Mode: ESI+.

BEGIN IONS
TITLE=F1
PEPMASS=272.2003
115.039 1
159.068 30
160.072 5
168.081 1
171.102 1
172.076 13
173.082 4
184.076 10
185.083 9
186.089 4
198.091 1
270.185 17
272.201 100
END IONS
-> Ranked ion formulas (unconfirmed): C18H26NO+ (53% of fragment height). If right, neutral C18H25NO, [M+H]+. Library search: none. RT 10.5 min.

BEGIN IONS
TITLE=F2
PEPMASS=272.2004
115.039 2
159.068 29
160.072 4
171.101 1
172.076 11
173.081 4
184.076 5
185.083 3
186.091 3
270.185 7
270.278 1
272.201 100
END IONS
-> [M+H]+ of C18H25NO; best candidate, uncertain: 2-Nonylquinolin-4(1h)-One, CCCCCCCCCc1cc(=O)c2ccccc2[nH]1. Estimated probability 0.65. RT 10.8 min.
Peak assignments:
  m/z 159.068 C10H9NO+•
  m/z 172.076 C11H10NO+
  m/z 186.091 C12H12NO+
  m/z 272.201 C18H26NO+ (precursor)
Structure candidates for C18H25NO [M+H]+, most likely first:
  0.65 2-Nonylquinolin-4(1h)-One, CCCCCCCCCc1cc(=O)c2ccccc2[nH]1
  0.04 3-methyl-2-octyl-1H-quinolin-4-one, CCCCCCCCc1[nH]c2ccccc2c(=O)c1C
  0.31 something else

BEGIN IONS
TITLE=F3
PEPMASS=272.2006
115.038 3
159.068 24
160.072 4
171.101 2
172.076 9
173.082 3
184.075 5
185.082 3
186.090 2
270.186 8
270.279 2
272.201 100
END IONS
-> [M+H]+ of C18H25NO; best candidate, uncertain: 2-Nonylquinolin-4(1h)-One, CCCCCCCCCc1cc(=O)c2ccccc2[nH]1. Likely class: Quinolines and derivatives. Estimated probability 0.65. RT 10.8 min.
Peak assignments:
  m/z 159.068 C10H9NO+•
  m/z 172.076 C11H10NO+
  m/z 186.090 C12H12NO+
  m/z 272.201 C18H26NO+ (precursor)
Structure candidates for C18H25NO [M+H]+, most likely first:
  0.65 2-Nonylquinolin-4(1h)-One, CCCCCCCCCc1cc(=O)c2ccccc2[nH]1
  0.04 3-methyl-2-octyl-1H-quinolin-4-one, CCCCCCCCc1[nH]c2ccccc2c(=O)c1C
  0.31 something else

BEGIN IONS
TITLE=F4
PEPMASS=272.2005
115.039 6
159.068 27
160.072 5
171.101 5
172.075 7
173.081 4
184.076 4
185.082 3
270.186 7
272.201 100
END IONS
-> [M+H]+ of C18H25NO; best candidate, uncertain: 2-Nonylquinolin-4(1h)-One, CCCCCCCCCc1cc(=O)c2ccccc2[nH]1. Likely class: Quinolines and derivatives. Estimated probability 0.64. RT 10.8 min.
Peak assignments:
  m/z 159.068 C10H9NO+•
  m/z 172.075 C11H10NO+
  m/z 272.201 C18H26NO+ (precursor)
Structure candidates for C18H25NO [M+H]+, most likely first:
  0.64 2-Nonylquinolin-4(1h)-One, CCCCCCCCCc1cc(=O)c2ccccc2[nH]1
  0.04 3-methyl-2-octyl-1H-quinolin-4-one, CCCCCCCCc1[nH]c2ccccc2c(=O)c1C
  0.32 something else

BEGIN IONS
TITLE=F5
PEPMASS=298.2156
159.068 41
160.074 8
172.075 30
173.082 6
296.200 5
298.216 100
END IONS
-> Tentatively CCCCCCCCC=CCc1cc(=O)c2ccccc2[nH]1 or a related isomer (C20H27NO, [M+H]+). Likely class: Quinolines and derivatives. Estimated probability 0.52. RT 11.2 min.
Peak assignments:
  m/z 159.068 C10H9NO+•
  m/z 172.075 C11H10NO+
  m/z 298.216 C20H28NO+ (precursor)
Structure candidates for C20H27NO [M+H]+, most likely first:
  0.52 CCCCCCCCC=CCc1cc(=O)c2ccccc2[nH]1
  0.06 2-[(E)-dec-1-enyl]-1-methylquinolin-4-one, CCCCCCCCC=Cc1cc(=O)c2ccccc2n1C
  0.04 2-octyl-1-prop-1-enylquinolin-4-one, CC=Cn1c(CCCCCCCC)cc(=O)c2ccccc21
  0.38 something else

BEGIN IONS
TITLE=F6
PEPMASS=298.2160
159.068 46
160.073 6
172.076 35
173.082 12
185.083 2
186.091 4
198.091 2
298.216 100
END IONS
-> Tentatively CCCCCCCCC=CCc1cc(=O)c2ccccc2[nH]1 or a related isomer (C20H27NO, [M+H]+). Likely class: Quinolines and derivatives. Estimated probability 0.53. RT 11.2 min.
Peak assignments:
  m/z 159.068 C10H9NO+•
  m/z 172.076 C11H10NO+
  m/z 186.091 C12H12NO+
  m/z 298.216 C20H28NO+ (precursor)
Structure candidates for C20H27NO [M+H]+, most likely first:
  0.53 CCCCCCCCC=CCc1cc(=O)c2ccccc2[nH]1
  0.06 2-[(E)-dec-1-enyl]-1-methylquinolin-4-one, CCCCCCCCC=Cc1cc(=O)c2ccccc2n1C
  0.04 2-octyl-1-prop-1-enylquinolin-4-one, CC=Cn1c(CCCCCCCC)cc(=O)c2ccccc21
  0.37 something else

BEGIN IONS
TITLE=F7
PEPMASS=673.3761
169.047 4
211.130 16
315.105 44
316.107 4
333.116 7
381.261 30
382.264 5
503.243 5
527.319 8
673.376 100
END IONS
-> Tentatively Rha-Rha-C10-C10, CCCCCCCC(CC(=O)O)OC(=O)CC(CCCCCCC)OC1OC(C)C(O)C(O)C1OC1OC(C)C(O)C(O)C1O or a related isomer (C32H58O13, [M+Na]+). Estimated probability 0.66. RT 11.9 min.
Peak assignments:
  m/z 169.047 C6H10NaO4+
  m/z 211.130 C10H20NaO3+
  m/z 503.243 C22H40NaO11+
  m/z 527.319 C26H48NaO9+
  m/z 673.376 C32H58NaO13+ (precursor)
Structure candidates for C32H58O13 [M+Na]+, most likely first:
  0.66 Rha-Rha-C10-C10, CCCCCCCC(CC(=O)O)OC(=O)CC(CCCCCCC)OC1OC(C)C(O)C(O)C1OC1OC(C)C(O)C(O)C1O
  0.06 CCCCCCCC(CC(=O)O)OC(=O)CC(CCCCCCC)OC1OC(C)C(O)C(OC2OC(C)C(O)C(O)C2O)C1O
  0.05 CCCCCCCC(CC(=O)O)OC(=O)CC(CCCCCCC)OC1(OC2OC(C)C(O)C(O)C2O)COC(C)C(O)C1O
  0.04 CCCCCC(C)C(CC(=O)O)OC(=O)CC(OC1OC(C)C(O)C(O)C1OC1OC(C)C(O)C(O)C1O)C(C)CCCCC
  0.19 something else

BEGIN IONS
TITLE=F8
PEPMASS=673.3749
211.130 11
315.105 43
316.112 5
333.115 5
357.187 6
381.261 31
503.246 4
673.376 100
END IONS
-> Tentatively Rha-Rha-C10-C10, CCCCCCCC(CC(=O)O)OC(=O)CC(CCCCCCC)OC1OC(C)C(O)C(O)C1OC1OC(C)C(O)C(O)C1O or a related isomer (C32H58O13, [M+Na]+). Likely class: Fatty Acyls. Estimated probability 0.64. RT 11.9 min.
Peak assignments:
  m/z 211.130 C10H20NaO3+
  m/z 333.115 C12H22NaO9+
  m/z 673.376 C32H58NaO13+ (precursor)
Structure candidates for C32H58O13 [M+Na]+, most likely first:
  0.64 Rha-Rha-C10-C10, CCCCCCCC(CC(=O)O)OC(=O)CC(CCCCCCC)OC1OC(C)C(O)C(O)C1OC1OC(C)C(O)C(O)C1O
  0.06 CCCCCCCC(CC(=O)O)OC(=O)CC(CCCCCCC)OC1OC(C)C(O)C(OC2OC(C)C(O)C(O)C2O)C1O
  0.05 CCCCCCCC(CC(=O)O)OC(=O)CC(CCCCCCC)OC1(OC2OC(C)C(O)C(O)C2O)COC(C)C(O)C1O
  0.04 CCCCCC(C)C(CC(=O)O)OC(=O)CC(OC1OC(C)C(O)C(O)C1OC1OC(C)C(O)C(O)C1O)C(C)CCCCC
  0.21 something else

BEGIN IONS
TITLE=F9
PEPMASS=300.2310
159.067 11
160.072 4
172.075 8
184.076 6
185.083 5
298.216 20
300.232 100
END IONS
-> Ranked ion formulas (unconfirmed): C20H30NO+ (74% of fragment height). If right, neutral C20H29NO, [M+H]+. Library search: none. RT 12.2 min.

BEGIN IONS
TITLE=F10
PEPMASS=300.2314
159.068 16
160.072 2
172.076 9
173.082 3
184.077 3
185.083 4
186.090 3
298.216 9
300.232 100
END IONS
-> Tentatively 2-Undecyl-4(1H)-quinolinone, CCCCCCCCCCCc1cc(=O)c2ccccc2[nH]1 or a related isomer (C20H29NO, [M+H]+). Likely class: Quinolines and derivatives. Estimated probability 0.68. RT 12.2 min.
Peak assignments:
  m/z 159.068 C10H9NO+•
  m/z 172.076 C11H10NO+
  m/z 173.082 C11H11NO+•
  m/z 186.090 C12H12NO+
  m/z 300.232 C20H30NO+ (precursor)
Structure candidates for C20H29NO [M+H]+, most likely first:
  0.68 2-Undecyl-4(1H)-quinolinone, CCCCCCCCCCCc1cc(=O)c2ccccc2[nH]1
  0.32 something else

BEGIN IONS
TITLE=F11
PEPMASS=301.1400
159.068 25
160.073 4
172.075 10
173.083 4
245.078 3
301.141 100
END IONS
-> Best ion formula, uncertain: C16H22NaO4+. Another ion of the same compound would help confirm this. RT 12.3 min.

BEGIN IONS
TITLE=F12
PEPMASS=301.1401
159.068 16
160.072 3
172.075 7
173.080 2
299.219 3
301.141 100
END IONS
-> Best ion formula, uncertain: C16H22NaO4+. Another ion of the same compound would help confirm this. RT 12.3 min.

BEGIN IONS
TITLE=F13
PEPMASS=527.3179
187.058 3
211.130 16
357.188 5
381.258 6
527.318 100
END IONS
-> Likely Rha-C10-C10, CCCCCCCC(CC(=O)O)OC(=O)CC(CCCCCCC)OC1OC(C)C(O)C(O)C1O or a close isomer (C26H48O9, [M+Na]+). Likely class: Fatty Acyls. Estimated probability 0.79. RT 12.7 min.
Peak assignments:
  m/z 187.058 C6H12NaO5+
  m/z 211.130 C10H20NaO3+
  m/z 381.258 C20H38NaO5+
  m/z 527.318 C26H48NaO9+ (precursor)
Structure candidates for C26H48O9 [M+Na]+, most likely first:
  0.79 Rha-C10-C10, CCCCCCCC(CC(=O)O)OC(=O)CC(CCCCCCC)OC1OC(C)C(O)C(O)C1O
  0.06 CCCCCCCCC(OC(=O)CC(CCCCCCC)OC1OC(C)C(O)C(O)C1O)C(=O)O
  0.03 CCCCCCCCCCCC(CC(=O)OC(CCC)CC(=O)O)OC1OC(C)C(O)C(O)C1O
  0.12 something else

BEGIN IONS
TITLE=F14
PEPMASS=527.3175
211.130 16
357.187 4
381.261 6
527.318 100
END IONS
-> Likely Rha-C10-C10, CCCCCCCC(CC(=O)O)OC(=O)CC(CCCCCCC)OC1OC(C)C(O)C(O)C1O or a close isomer (C26H48O9, [M+Na]+). Likely class: Fatty Acyls. Estimated probability 0.78. RT 12.7 min.
Peak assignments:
  m/z 211.130 C10H20NaO3+
  m/z 357.187 C16H30NaO7+
  m/z 381.261 C20H38NaO5+
  m/z 527.318 C26H48NaO9+ (precursor)
Structure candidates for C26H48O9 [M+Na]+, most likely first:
  0.78 Rha-C10-C10, CCCCCCCC(CC(=O)O)OC(=O)CC(CCCCCCC)OC1OC(C)C(O)C(O)C1O
  0.06 CCCCCCCCC(OC(=O)CC(CCCCCCC)OC1OC(C)C(O)C(O)C1O)C(=O)O
  0.03 CCCCCCCCCCCC(CC(=O)OC(CCC)CC(=O)O)OC1OC(C)C(O)C(O)C1O
  0.13 something else

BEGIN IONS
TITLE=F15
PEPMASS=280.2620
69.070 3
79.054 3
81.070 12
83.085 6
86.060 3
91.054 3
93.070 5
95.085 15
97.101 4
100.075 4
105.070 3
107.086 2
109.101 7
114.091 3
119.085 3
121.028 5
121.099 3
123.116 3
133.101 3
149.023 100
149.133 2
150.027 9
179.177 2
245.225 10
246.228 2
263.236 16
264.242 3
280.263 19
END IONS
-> The ion is C18H34NO+. Some main peaks are unassigned, so the spectrum may be mixed. RT 13.6 min.

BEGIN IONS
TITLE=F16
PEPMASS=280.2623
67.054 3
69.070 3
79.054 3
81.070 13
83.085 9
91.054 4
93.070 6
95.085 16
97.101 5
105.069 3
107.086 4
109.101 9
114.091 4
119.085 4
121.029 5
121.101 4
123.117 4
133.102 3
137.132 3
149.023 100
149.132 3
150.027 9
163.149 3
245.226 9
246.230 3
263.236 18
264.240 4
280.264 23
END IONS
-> Best ion formula, uncertain: C18H34NO+. Some main peaks are unassigned, so the spectrum may be mixed. RT 13.7 min.

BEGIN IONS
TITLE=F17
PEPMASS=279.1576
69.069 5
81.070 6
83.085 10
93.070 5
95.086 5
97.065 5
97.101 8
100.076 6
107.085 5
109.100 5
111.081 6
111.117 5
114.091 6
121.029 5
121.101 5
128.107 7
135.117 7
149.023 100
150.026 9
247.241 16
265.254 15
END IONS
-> Tentatively Dibutyl phthalate, CCCCOC(=O)c1ccccc1C(=O)OCCCC or a related isomer (C16H22O4, [M+H]+). Likely class: Benzene and substituted derivatives. Estimated probability 0.60. RT 14.8 min.
Peak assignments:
  m/z 69.069 C5H9+
  m/z 81.070 C6H9+
  m/z 83.085 C6H11+
  m/z 93.070 C7H9+
  m/z 95.086 C7H11+
  m/z 97.065 C6H9O+
  m/z 97.101 C7H13+
  m/z 107.085 C8H11+
  m/z 109.100 C8H13+
  m/z 111.081 C7H11O+
  m/z 111.117 C8H15+
  m/z 121.029 C7H5O2+
  m/z 121.101 C9H13+
  m/z 135.117 C10H15+
  m/z 149.023 C8H5O3+
Structure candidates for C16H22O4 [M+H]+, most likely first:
  0.17 Dibutyl phthalate, CCCCOC(=O)c1ccccc1C(=O)OCCCC
  0.03 Octyl hydrogen phthalate, CCCCCCCCOC(=O)c1ccccc1C(=O)O
  0.03 Diisobutyl phthalate, CC(C)COC(=O)c1ccccc1C(=O)OCC(C)C
  0.77 something else

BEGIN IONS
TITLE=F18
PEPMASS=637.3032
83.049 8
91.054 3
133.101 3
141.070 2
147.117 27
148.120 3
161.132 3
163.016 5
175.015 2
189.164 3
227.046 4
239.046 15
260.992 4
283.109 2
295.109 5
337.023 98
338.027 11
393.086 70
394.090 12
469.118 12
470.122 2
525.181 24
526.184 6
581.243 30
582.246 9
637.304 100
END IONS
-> Best ion formula, uncertain: C33H51O8P2+. Estimated probability 0.58. RT 15.6 min.
Peak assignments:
  m/z 83.049 C5H7O+
  m/z 147.117 C11H15+
  m/z 163.016 C5H8O4P+
  m/z 239.046 C11H12O4P+
  m/z 295.109 C15H20O4P+
  m/z 393.086 C15H23O8P2+
  m/z 469.118 C21H27O8P2+
  m/z 525.181 C25H35O8P2+
  m/z 581.243 C29H43O8P2+
  m/z 637.304 C33H51O8P2+ (precursor)
Structure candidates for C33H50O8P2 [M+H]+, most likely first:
  0.47 CC(C)(C)c1ccc(OP2(=O)OCC3(CO2)COP(=O)(Oc2ccc(C(C)(C)C)cc2C(C)(C)C)OC3)c(C(C)(C)C)c1
  0.53 something else

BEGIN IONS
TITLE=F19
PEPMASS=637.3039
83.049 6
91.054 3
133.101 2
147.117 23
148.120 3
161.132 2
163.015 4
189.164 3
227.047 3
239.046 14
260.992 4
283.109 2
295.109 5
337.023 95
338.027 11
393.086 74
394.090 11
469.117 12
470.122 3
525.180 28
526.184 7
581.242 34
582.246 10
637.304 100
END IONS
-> Best ion formula, uncertain: C33H51O8P2+. Estimated probability 0.58. RT 15.6 min.
Peak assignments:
  m/z 83.049 C5H7O+
  m/z 147.117 C11H15+
  m/z 163.015 C5H8O4P+
  m/z 239.046 C11H12O4P+
  m/z 393.086 C15H23O8P2+
  m/z 469.117 C21H27O8P2+
  m/z 525.180 C25H35O8P2+
  m/z 581.242 C29H43O8P2+
  m/z 637.304 C33H51O8P2+ (precursor)

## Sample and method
Source: Burkholderia cenocepacia
Instrument: impact II
Sample metadata: strain: K56-2; method: positive mode, impact II; medium: M9 minimal medium; genotype: hmgA mutant (pyomelanin-producing); extract: C18 SPE
Project: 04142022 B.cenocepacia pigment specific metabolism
